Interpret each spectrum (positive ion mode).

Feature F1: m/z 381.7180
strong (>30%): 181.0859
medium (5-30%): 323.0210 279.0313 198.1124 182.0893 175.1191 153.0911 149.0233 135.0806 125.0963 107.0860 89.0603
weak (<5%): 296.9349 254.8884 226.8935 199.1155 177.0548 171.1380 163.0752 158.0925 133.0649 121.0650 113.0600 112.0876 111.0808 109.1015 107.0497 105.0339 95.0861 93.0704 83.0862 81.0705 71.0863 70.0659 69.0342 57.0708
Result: Low-mass fragments fit 125.0963 C8H13O+, 107.0860 C8H11+, 89.0603 C4H9O2+. Observed at 15.4 min.

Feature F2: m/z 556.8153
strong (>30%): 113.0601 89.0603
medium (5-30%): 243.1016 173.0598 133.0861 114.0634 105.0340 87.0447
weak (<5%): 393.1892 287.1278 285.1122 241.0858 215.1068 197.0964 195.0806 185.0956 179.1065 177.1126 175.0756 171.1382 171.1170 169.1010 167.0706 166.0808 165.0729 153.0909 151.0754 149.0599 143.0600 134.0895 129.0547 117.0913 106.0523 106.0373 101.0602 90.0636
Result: Low-mass fragments fit 133.0861 C6H13O3+, 113.0601 C6H9O2+, 89.0603 C4H9O2+, 87.0447 C4H7O2+. Possible markers: 133.0861 (polyethylene glycol unit), 89.0603 (polyethylene glycol unit). Observed at 15.4 min.

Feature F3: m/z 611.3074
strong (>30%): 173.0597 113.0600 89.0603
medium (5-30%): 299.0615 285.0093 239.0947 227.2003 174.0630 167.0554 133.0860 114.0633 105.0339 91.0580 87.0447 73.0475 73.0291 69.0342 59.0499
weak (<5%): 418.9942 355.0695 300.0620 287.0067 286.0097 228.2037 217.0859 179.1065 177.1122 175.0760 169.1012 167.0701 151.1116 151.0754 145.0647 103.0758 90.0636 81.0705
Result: Low-mass fragments fit 113.0600 C6H9O2+, 89.0603 C4H9O2+, 87.0447 C4H7O2+, 73.0291 C3H5O2+, 69.0342 C4H5O+, 59.0499 C3H7O+. Possible markers: 89.0603 (polyethylene glycol unit). Observed at 15.4 min.

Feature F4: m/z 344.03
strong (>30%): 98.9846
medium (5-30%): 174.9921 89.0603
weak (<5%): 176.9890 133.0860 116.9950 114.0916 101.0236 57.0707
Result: Low-mass fragments fit 89.0603 C4H9O2+. Observed at 15.4 min.

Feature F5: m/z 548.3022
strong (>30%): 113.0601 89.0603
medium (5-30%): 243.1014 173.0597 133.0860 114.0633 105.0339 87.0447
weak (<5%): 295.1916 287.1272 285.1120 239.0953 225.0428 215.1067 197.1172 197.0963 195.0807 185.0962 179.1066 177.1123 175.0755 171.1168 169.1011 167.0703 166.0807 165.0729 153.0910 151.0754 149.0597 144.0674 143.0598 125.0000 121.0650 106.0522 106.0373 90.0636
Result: Low-mass fragments fit 113.0601 C6H9O2+, 89.0603 C4H9O2+, 87.0447 C4H7O2+. Possible markers: 89.0603 (polyethylene glycol unit). Observed at 15.5 min.

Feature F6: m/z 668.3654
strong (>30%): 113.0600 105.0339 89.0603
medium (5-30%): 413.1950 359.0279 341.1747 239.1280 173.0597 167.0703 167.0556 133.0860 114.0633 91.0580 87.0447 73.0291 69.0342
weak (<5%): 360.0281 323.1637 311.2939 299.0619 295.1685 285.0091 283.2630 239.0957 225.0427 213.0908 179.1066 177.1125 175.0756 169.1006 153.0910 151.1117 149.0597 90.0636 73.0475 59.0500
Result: Low-mass fragments fit 113.0600 C6H9O2+, 89.0603 C4H9O2+, 87.0447 C4H7O2+, 73.0291 C3H5O2+, 69.0342 C4H5O+. Possible markers: 89.0603 (polyethylene glycol unit). Observed at 15.5 min.

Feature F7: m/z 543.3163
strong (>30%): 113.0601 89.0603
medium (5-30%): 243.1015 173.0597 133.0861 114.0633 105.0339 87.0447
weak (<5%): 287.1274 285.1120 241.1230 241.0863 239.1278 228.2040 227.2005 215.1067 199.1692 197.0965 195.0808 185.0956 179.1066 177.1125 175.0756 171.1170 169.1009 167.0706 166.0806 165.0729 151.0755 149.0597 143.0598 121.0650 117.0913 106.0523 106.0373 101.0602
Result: Low-mass fragments fit 113.0601 C6H9O2+, 89.0603 C4H9O2+, 87.0447 C4H7O2+. Possible markers: 89.0603 (polyethylene glycol unit). Observed at 15.5 min.

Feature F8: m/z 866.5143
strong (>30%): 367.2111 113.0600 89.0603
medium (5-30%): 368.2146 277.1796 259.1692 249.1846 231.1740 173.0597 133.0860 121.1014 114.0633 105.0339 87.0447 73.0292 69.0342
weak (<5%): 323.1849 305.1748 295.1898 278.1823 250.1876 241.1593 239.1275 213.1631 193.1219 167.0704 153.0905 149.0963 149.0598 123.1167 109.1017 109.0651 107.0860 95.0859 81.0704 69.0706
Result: Low-mass fragments fit 121.1014 C9H13+, 113.0600 C6H9O2+, 89.0603 C4H9O2+, 87.0447 C4H7O2+, 73.0292 C3H5O2+, 69.0342 C4H5O+. Possible markers: 89.0603 (polyethylene glycol unit). Observed at 15.5 min.

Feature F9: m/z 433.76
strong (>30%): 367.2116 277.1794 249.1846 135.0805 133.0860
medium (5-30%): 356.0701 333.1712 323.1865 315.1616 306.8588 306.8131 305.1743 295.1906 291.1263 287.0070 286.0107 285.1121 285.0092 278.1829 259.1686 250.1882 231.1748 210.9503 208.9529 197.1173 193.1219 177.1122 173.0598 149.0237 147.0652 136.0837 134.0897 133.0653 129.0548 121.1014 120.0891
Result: Low-mass fragments fit 129.0548 C6H9O3+, 121.1014 C9H13+. Observed at 15.5 min.

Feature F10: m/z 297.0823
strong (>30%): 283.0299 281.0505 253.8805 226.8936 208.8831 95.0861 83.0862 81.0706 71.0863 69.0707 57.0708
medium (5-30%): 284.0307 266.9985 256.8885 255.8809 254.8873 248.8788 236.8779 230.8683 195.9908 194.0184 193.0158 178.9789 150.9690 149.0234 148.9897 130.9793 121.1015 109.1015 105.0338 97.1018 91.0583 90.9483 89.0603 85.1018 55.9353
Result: Low-mass fragments fit 95.0861 C7H11+, 89.0603 C4H9O2+, 85.1018 C6H13+, 83.0862 C6H11+, 81.0706 C6H9+, 71.0863 C5H11+, 69.0707 C5H9+. Possible markers: 89.0603 (polyethylene glycol unit). Observed at 15.5 min.

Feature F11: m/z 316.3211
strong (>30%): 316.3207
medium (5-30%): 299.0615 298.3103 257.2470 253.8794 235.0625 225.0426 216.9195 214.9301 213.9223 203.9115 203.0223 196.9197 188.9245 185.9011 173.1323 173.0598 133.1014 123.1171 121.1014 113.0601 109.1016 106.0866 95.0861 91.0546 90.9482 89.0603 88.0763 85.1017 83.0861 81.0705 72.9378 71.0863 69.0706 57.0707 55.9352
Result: Low-mass fragments fit 113.0601 C6H9O2+, 109.1016 C8H13+, 106.0866 C4H12NO2+, 95.0861 C7H11+, 91.0546 C7H7+, 89.0603 C4H9O2+, 88.0763 C4H10NO+, 85.1017 C6H13+, 83.0861 C6H11+, 81.0705 C6H9+, 71.0863 C5H11+, 69.0706 C5H9+. Possible markers: 91.0546 (benzyl or tropylium), 89.0603 (polyethylene glycol unit). Observed at 15.6 min.

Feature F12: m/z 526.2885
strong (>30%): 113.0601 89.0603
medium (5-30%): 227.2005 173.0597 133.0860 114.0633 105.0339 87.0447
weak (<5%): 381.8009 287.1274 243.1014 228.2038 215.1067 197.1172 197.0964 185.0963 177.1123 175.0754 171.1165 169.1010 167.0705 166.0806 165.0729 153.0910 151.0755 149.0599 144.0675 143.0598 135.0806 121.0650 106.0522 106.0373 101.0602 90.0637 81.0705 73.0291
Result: Low-mass fragments fit 113.0601 C6H9O2+, 89.0603 C4H9O2+, 87.0447 C4H7O2+. Possible markers: 89.0603 (polyethylene glycol unit). Observed at 15.6 min.

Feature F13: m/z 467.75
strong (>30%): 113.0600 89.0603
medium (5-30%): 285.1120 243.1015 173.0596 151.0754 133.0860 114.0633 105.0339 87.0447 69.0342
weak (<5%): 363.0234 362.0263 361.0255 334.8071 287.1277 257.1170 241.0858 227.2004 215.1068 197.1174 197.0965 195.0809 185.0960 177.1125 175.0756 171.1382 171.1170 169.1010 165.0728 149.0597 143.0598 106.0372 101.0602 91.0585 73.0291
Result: Low-mass fragments fit 113.0600 C6H9O2+, 89.0603 C4H9O2+, 87.0447 C4H7O2+, 69.0342 C4H5O+. Possible markers: 89.0603 (polyethylene glycol unit). Observed at 15.6 min.

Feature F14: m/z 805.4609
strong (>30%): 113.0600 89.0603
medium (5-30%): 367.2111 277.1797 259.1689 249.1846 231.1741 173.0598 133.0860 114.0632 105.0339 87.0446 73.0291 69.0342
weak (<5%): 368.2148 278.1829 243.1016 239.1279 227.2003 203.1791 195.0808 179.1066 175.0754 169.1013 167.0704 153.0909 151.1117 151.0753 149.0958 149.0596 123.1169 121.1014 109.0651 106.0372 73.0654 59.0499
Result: Low-mass fragments fit 113.0600 C6H9O2+, 89.0603 C4H9O2+, 87.0446 C4H7O2+, 73.0291 C3H5O2+, 69.0342 C4H5O+. Possible markers: 89.0603 (polyethylene glycol unit). Observed at 15.6 min.

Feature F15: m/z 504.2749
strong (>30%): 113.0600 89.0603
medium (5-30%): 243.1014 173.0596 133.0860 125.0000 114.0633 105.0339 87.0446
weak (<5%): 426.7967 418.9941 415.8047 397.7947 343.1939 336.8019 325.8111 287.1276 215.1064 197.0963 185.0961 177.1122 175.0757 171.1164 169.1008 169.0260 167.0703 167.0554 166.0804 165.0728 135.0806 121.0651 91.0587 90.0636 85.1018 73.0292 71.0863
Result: Low-mass fragments fit 113.0600 C6H9O2+, 89.0603 C4H9O2+, 87.0446 C4H7O2+. Possible markers: 89.0603 (polyethylene glycol unit). Observed at 15.6 min.

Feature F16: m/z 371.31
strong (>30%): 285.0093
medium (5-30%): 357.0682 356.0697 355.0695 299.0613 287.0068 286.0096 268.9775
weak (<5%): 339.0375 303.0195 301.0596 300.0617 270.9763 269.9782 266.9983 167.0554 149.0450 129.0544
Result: Reads as siloxane background ion. Observed at 15.6 min.

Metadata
Organism or sample type: Theonella swinhoei
Acquired on: Q Exactive
Preparation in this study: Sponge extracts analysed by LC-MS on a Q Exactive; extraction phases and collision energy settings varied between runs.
Project: Theonella swinhoei (white chemotype)
